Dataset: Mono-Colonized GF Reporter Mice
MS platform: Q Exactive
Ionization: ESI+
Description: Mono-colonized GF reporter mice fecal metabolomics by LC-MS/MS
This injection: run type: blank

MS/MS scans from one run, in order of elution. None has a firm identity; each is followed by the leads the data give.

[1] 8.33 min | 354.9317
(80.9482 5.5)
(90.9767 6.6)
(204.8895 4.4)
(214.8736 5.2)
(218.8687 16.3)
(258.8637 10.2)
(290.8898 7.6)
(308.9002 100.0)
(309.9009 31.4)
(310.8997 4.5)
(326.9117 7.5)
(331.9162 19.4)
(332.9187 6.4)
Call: Likely inorganic or metal-containing ion.

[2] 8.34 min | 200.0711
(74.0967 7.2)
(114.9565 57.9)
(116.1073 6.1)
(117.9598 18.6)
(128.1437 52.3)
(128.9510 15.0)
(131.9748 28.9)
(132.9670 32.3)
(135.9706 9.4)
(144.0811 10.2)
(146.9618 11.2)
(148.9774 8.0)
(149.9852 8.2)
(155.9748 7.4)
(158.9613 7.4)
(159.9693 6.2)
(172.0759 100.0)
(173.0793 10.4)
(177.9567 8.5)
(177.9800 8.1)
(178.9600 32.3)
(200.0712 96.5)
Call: Best ion formula, uncertain: C12H10NO2+. This spectrum alone may not be enough to confirm it. Some main peaks are unassigned, so the spectrum may be mixed.

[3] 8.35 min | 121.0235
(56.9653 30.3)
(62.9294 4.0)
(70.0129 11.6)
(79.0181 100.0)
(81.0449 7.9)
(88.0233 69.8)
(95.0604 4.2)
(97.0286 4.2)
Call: Not annotated.

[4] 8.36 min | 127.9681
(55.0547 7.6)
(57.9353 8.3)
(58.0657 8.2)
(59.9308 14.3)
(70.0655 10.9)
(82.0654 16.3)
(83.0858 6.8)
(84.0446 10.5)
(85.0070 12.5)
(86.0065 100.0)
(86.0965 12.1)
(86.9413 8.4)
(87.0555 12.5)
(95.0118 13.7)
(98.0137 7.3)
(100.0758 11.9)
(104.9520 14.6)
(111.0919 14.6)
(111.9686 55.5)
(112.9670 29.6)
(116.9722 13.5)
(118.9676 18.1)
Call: No confident match or formula.

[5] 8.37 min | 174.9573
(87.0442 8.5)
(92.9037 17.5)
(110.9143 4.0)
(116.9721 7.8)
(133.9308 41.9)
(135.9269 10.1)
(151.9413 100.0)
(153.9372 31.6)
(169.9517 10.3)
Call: Likely inorganic or metal-containing ion.

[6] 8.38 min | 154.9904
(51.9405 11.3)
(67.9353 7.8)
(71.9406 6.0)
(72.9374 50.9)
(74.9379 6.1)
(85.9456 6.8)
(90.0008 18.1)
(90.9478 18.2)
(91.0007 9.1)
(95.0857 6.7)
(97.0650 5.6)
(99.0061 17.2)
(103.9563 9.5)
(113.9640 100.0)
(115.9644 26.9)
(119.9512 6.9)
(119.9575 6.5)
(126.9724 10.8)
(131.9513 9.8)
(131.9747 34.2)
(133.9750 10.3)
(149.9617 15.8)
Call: Likely inorganic or metal-containing ion.

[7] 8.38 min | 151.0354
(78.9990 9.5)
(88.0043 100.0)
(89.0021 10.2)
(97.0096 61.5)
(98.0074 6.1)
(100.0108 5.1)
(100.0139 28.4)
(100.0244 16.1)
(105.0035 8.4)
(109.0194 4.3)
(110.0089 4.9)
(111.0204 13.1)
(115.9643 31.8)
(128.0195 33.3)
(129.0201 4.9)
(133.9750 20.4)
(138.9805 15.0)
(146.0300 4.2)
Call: Reads as magnesium adduct ion (MgC5H7N2O2+). A better scan would help confirm this.

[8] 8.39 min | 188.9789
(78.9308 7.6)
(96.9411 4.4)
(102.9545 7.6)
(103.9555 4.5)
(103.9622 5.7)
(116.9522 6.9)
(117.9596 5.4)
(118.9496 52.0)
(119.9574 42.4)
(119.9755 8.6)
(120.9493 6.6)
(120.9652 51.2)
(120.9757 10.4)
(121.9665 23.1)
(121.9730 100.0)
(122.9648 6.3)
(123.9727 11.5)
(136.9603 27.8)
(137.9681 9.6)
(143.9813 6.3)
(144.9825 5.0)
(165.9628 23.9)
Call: Likely inorganic or metal-containing ion.
